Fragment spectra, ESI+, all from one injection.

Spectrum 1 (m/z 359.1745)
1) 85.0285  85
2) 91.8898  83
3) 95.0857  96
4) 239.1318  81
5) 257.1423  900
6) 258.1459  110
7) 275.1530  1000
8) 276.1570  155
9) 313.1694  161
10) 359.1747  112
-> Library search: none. No confident formula. Mass differences fit CH2O2 to 313.1694. Small ions: 95.0857 C7H11+, 85.0285 C4H5O2+. Elutes at 315 s.

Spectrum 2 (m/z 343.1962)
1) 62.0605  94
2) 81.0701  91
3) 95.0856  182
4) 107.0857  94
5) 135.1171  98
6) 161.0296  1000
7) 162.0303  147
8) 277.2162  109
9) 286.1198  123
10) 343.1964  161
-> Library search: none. No confident formula. Small ions: 135.1171 C10H15+, 107.0857 C8H11+, 95.0856 C7H11+, 81.0701 C6H9+, 62.0605 C2H8NO+. Elutes at 315 s.

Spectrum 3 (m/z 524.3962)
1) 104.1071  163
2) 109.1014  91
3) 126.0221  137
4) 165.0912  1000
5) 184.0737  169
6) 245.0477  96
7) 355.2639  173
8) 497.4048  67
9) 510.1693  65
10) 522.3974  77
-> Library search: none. Tentative formulas, best first: C30H54NO6+ (score 0.16, explains 53%). Small ions: 109.1014 C8H13+, 104.1071 C5H14NO+. Elutes at 322 s.

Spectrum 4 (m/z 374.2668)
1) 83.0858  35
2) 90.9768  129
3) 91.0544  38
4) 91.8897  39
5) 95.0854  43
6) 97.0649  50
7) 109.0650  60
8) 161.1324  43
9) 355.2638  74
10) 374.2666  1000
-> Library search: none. No confident formula. Small ions: 161.1324 C12H17+, 109.0650 C7H9O+, 97.0649 C6H9O+, 95.0854 C7H11+, 91.0544 C7H7+, 83.0858 C6H11+. Elutes at 328 s.

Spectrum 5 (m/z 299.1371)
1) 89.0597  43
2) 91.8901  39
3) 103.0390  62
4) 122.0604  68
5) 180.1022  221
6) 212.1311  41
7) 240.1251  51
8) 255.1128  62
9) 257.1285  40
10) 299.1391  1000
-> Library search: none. No confident formula. Small ions: 122.0604 C7H8NO+, 103.0390 C4H7O3+, 89.0597 C4H9O2+. Elutes at 354 s.

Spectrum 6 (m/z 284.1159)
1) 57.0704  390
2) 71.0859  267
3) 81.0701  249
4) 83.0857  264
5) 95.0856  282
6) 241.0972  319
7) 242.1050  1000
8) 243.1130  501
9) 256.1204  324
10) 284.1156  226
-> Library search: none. Tentative formulas, best first: C13H19ClN3O2+ (score 0.13, explains 87%). Mass differences fit CO to 256.1204, C2H2O to 242.1050. Small ions: 95.0856 C7H11+, 83.0857 C6H11+, 81.0701 C6H9+, 71.0859 C5H11+, 57.0704 C4H9+. Elutes at 355 s.

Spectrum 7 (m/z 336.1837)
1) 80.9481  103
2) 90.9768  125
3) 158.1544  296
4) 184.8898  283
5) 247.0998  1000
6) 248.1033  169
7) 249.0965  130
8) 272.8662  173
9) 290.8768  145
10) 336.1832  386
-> Tentatively Hydroxychloroquine, CCN(CCO)CCCC(C)Nc1ccnc2cc(Cl)ccc12 (C18H26ClN3O, [M+H]+). Elutes at 500 s.
Structure candidates for C18H26ClN3O [M+H]+, most likely first: Hydroxychloroquine, CCN(CCO)CCCC(C)Nc1ccnc2cc(Cl)ccc12 (0.64); other (0.36)
Assigned peaks: 336.1832: precursor; 247.0998: C14H16ClN2+ (C4H11NO lost); 158.1544: C9H20NO+ (C9H7ClN2 lost)

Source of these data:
Organism or sample type: Homo sapiens
Instrument: Q Exactive
Study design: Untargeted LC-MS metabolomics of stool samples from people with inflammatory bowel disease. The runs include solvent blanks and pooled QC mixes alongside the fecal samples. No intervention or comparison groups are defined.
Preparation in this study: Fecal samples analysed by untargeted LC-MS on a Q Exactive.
Material: feces
Clinical group: inflammatory bowel disease
Project: IBD Stool Samples Metabolomics
